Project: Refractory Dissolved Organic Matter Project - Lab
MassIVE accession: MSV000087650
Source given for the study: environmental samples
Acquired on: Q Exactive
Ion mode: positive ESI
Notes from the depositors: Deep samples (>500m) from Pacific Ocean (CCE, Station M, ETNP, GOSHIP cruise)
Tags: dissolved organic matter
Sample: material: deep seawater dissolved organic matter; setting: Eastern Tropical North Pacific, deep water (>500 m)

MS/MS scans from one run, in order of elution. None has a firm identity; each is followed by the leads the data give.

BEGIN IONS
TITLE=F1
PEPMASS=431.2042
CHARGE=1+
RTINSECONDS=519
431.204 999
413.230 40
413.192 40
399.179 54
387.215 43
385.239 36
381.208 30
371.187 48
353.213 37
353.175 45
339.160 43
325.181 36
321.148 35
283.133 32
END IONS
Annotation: Ion formula probably C24H31O7+. This scan alone may not settle the call.

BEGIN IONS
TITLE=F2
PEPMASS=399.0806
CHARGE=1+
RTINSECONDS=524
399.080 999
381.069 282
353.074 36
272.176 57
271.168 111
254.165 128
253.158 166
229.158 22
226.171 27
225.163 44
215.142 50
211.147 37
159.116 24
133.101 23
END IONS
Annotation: Neutral losses: H2O to 381.069, CH2O2 to 353.074. Low-mass fragments fit 159.116 C12H15+, 133.101 C10H13+.

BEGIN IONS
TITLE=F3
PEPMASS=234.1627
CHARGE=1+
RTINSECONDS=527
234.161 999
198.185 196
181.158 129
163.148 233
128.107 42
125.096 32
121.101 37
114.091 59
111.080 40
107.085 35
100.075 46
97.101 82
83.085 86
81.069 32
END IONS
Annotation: Ion formula probably C12H25ClNO+.
Peak formulas, by exact mass: 81.069 = C6H9+; 83.085 = C6H11+; 97.101 = C7H13+; 100.075 = C5H10NO+; 107.085 = C8H11+; 111.080 = C7H11O+; 114.091 = C6H12NO+; 121.101 = C9H13+; 125.096 = C8H13O+; 128.107 = C7H14NO+; 198.185 = C12H24NO+ (HCl lost); 234.161 = C12H25ClNO+ precursor

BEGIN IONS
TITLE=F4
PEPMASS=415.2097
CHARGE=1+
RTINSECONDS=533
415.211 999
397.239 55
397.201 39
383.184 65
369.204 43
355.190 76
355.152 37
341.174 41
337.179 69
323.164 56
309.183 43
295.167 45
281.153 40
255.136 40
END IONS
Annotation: Ion formula probably C24H31O6+. This scan alone may not settle the call.
Peak formulas, by exact mass: 255.136 = C17H19O2+; 281.153 = C19H21O2+; 295.167 = C20H23O2+; 309.183 = C21H25O2+; 323.164 = C21H23O3+ (C3H8O3 lost); 337.179 = C22H25O3+ (C2H6O3 lost); 341.174 = C21H25O4+ (C3H6O2 lost); 355.152 = C21H23O5+ (C3H8O lost); 355.190 = C22H27O4+ (C2H4O2 lost); 369.204 = C23H29O4+ (CH2O2 lost); 383.184 = C23H27O5+ (CH4O lost); 397.201 = C24H29O5+ (H2O lost); 415.211 = C24H31O6+ precursor

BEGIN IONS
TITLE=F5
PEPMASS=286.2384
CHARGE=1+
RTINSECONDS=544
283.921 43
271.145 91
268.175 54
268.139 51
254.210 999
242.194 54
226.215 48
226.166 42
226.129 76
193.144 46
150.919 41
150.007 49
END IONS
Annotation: Composition C16H32NO3+; not identified further. This scan alone may not settle the call.
Peak formulas, by exact mass: 254.210 = C15H28NO2+ (CH4O lost)

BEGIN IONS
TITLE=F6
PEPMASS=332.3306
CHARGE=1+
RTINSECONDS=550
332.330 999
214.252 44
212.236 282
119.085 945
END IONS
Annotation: [M]+ of C23H42N; probably dodecyl-[(4-ethylphenyl)methyl]-dimethylazanium, CCCCCCCCCCCC[N+](C)(C)Cc1ccc(CC)cc1 or a near isomer. Class: Benzene and substituted derivatives.
Ranked candidates for C23H42N [M]+: dodecyl-[(4-ethylphenyl)methyl]-dimethylazanium, CCCCCCCCCCCC[N+](C)(C)Cc1ccc(CC)cc1: 0.72; not listed: 0.28
Peak formulas, by exact mass: 119.085 = C9H11+; 212.236 = C14H30N+; 214.252 = C14H32N+; 332.330 = C23H42N+ precursor

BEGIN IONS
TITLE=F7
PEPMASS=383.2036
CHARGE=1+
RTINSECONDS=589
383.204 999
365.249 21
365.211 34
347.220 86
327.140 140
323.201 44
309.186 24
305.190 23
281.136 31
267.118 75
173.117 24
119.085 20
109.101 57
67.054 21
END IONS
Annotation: [M+Na]+ of C18H32O7; best candidate, uncertain: Tributyl citrate, CCCCOC(=O)CC(O)(CC(=O)OCCCC)C(=O)OCCCC.

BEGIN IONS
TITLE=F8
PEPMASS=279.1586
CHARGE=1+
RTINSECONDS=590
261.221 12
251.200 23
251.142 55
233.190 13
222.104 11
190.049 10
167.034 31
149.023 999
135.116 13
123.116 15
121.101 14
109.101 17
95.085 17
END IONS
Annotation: Tentatively Dibutyl phthalate, CCCCOC(=O)c1ccccc1C(=O)OCCCC or a related isomer (C16H22O4, [M+H]+). Class: Benzene and substituted derivatives.
Ranked candidates for C16H22O4 [M+H]+: Dibutyl phthalate, CCCCOC(=O)c1ccccc1C(=O)OCCCC: 0.50; Diisobutyl phthalate, CC(C)COC(=O)c1ccccc1C(=O)OCC(C)C: 0.17; not listed: 0.33
Peak formulas, by exact mass: 149.023 = C8H5O3+

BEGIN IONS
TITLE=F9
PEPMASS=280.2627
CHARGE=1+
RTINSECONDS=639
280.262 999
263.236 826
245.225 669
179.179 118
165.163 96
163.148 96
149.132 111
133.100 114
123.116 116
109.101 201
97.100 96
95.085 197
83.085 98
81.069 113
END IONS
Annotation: A weak lead: FA 18:2 amide, C18H33NO, [M+H]+.
Peak formulas, by exact mass: 81.069 = C6H9+; 83.085 = C6H11+; 95.085 = C7H11+; 97.100 = C7H13+; 109.101 = C8H13+; 123.116 = C9H15+; 133.100 = C10H13+; 149.132 = C11H17+; 163.148 = C12H19+; 165.163 = C12H21+; 179.179 = C13H23+; 245.225 = C18H29+ (H2O + NH3 lost); 263.236 = C18H31O+ (NH3 lost); 280.262 = C18H34NO+ precursor

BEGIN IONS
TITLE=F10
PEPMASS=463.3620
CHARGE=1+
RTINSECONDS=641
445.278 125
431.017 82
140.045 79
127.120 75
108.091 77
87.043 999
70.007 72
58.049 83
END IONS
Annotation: Ion formula probably C25H51O7+.
Peak formulas, by exact mass: 87.043 = C4H7O2+

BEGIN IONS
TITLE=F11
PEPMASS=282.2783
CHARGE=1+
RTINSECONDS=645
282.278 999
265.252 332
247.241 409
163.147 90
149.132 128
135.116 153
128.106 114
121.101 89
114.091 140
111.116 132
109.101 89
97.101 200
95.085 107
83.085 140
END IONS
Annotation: A weak lead: FA 18:1 amide, C18H35NO, [M+H]+.
Peak formulas, by exact mass: 83.085 = C6H11+; 95.085 = C7H11+; 97.101 = C7H13+; 109.101 = C8H13+; 111.116 = C8H15+; 114.091 = C6H12NO+; 121.101 = C9H13+; 128.106 = C7H14NO+; 135.116 = C10H15+; 149.132 = C11H17+; 247.241 = C18H31+ (H2O + NH3 lost); 265.252 = C18H33O+ (NH3 lost); 282.278 = C18H36NO+ precursor

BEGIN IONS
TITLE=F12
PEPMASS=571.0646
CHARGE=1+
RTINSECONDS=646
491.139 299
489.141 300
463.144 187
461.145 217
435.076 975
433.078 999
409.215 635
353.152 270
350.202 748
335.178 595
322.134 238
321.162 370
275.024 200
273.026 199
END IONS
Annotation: No confident match or formula.

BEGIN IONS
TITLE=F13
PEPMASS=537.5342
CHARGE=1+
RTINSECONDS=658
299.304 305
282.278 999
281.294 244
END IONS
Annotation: [M+H]+ of C34H68N2O2; probably N-[2-(hexadecanoylamino)ethyl]hexadecanamide, CCCCCCCCCCCCCCCC(=O)NCCNC(=O)CCCCCCCCCCCCCCC or a near isomer. Class: Fatty Acyls.
Ranked candidates for C34H68N2O2 [M+H]+: N-[2-(hexadecanoylamino)ethyl]hexadecanamide, CCCCCCCCCCCCCCCC(=O)NCCNC(=O)CCCCCCCCCCCCCCC: 0.73; 2-hexyl-N-[2-(2-hexyldecanoylamino)ethyl]decanamide, CCCCCCCCC(CCCCCC)C(=O)NCCNC(=O)C(CCCCCC)CCCCCCCC: 0.04; not listed: 0.23
Peak formulas, by exact mass: 281.294 = C18H37N2+; 282.278 = C18H36NO+; 299.304 = C18H39N2O+

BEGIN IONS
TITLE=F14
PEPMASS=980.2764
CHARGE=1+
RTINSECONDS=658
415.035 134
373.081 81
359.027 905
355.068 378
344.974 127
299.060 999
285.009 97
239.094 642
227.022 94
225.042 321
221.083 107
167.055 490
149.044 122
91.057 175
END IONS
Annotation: Reads as siloxane background ion.

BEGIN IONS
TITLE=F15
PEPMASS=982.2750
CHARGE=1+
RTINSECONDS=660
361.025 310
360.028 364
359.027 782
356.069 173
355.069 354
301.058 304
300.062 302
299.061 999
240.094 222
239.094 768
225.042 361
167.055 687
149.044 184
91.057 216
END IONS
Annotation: Reads as siloxane background ion.

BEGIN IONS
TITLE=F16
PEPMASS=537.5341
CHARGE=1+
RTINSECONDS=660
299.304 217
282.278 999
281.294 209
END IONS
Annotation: [M+H]+ of C34H68N2O2; probably N-[2-(hexadecanoylamino)ethyl]hexadecanamide, CCCCCCCCCCCCCCCC(=O)NCCNC(=O)CCCCCCCCCCCCCCC or a near isomer. Class: Fatty Acyls.
Ranked candidates for C34H68N2O2 [M+H]+: N-[2-(hexadecanoylamino)ethyl]hexadecanamide, CCCCCCCCCCCCCCCC(=O)NCCNC(=O)CCCCCCCCCCCCCCC: 0.73; 2-hexyl-N-[2-(2-hexyldecanoylamino)ethyl]decanamide, CCCCCCCCC(CCCCCC)C(=O)NCCNC(=O)C(CCCCCC)CCCCCCCC: 0.04; not listed: 0.23
Peak formulas, by exact mass: 281.294 = C18H37N2+; 282.278 = C18H36NO+; 299.304 = C18H39N2O+

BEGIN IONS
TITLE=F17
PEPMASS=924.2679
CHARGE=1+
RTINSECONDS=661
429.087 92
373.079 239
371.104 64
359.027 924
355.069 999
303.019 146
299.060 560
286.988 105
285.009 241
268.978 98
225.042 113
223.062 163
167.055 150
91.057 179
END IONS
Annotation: Reads as siloxane background ion.

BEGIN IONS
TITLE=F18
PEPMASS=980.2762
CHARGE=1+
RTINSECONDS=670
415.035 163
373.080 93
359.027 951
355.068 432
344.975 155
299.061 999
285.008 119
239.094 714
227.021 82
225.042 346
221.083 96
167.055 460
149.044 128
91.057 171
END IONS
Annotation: Reads as siloxane background ion.

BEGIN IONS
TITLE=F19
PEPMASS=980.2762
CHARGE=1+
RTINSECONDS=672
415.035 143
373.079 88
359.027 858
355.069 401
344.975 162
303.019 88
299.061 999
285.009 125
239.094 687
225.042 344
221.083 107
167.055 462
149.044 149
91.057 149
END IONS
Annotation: Reads as siloxane background ion.

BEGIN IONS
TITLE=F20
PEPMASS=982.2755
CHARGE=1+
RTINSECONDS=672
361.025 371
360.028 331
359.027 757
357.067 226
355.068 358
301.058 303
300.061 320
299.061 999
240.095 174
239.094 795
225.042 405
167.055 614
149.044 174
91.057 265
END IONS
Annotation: Reads as siloxane background ion.

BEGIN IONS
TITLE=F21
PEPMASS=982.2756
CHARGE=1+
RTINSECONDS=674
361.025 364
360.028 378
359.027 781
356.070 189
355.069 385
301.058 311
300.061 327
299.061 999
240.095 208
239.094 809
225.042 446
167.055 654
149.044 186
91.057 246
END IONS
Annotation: Reads as siloxane background ion.

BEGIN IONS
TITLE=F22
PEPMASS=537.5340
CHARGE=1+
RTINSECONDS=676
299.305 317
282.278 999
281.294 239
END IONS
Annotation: [M+H]+ of C34H68N2O2; probably N-[2-(hexadecanoylamino)ethyl]hexadecanamide, CCCCCCCCCCCCCCCC(=O)NCCNC(=O)CCCCCCCCCCCCCCC or a near isomer.
Ranked candidates for C34H68N2O2 [M+H]+: N-[2-(hexadecanoylamino)ethyl]hexadecanamide, CCCCCCCCCCCCCCCC(=O)NCCNC(=O)CCCCCCCCCCCCCCC: 0.73; 2-hexyl-N-[2-(2-hexyldecanoylamino)ethyl]decanamide, CCCCCCCCC(CCCCCC)C(=O)NCCNC(=O)C(CCCCCC)CCCCCCCC: 0.04; not listed: 0.23
Peak formulas, by exact mass: 281.294 = C18H37N2+; 282.278 = C18H36NO+; 299.305 = C18H39N2O+

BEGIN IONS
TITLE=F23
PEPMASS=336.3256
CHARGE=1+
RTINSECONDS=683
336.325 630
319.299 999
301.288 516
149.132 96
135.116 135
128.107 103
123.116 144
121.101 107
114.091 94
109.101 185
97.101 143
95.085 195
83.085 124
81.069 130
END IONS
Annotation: A weak lead: FA 22:2 amide, C22H41NO, [M+H]+.
Peak formulas, by exact mass: 81.069 = C6H9+; 83.085 = C6H11+; 95.085 = C7H11+; 97.101 = C7H13+; 109.101 = C8H13+; 114.091 = C6H12NO+; 121.101 = C9H13+; 123.116 = C9H15+; 128.107 = C7H14NO+; 135.116 = C10H15+; 149.132 = C11H17+; 301.288 = C22H37+ (H2O + NH3 lost); 319.299 = C22H39O+ (NH3 lost); 336.325 = C22H42NO+ precursor

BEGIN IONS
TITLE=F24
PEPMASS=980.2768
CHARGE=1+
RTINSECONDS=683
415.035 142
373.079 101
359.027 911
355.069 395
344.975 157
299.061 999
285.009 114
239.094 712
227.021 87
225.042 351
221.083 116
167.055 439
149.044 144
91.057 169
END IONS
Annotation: Reads as siloxane background ion.

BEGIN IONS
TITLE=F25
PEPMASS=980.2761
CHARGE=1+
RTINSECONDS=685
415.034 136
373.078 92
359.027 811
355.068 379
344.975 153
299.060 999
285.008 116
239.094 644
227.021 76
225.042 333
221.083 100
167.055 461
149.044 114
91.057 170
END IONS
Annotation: Reads as siloxane background ion.

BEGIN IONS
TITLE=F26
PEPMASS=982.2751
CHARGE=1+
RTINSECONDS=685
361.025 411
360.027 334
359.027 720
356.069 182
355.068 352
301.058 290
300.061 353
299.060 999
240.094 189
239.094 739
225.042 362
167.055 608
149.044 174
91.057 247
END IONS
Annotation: Reads as siloxane background ion.

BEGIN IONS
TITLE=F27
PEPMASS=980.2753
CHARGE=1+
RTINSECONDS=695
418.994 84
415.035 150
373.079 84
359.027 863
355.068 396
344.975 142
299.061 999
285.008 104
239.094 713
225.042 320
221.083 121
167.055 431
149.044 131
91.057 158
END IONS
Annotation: Reads as siloxane background ion.

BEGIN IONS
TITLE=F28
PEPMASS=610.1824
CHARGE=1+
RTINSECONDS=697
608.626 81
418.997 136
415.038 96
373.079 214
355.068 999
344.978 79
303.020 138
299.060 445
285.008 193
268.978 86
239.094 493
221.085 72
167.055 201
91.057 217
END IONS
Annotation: Reads as siloxane background ion.

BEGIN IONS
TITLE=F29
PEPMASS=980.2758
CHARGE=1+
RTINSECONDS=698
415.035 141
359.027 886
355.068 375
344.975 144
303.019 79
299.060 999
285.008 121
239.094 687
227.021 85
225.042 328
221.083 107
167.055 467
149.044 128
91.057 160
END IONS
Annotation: Reads as siloxane background ion.
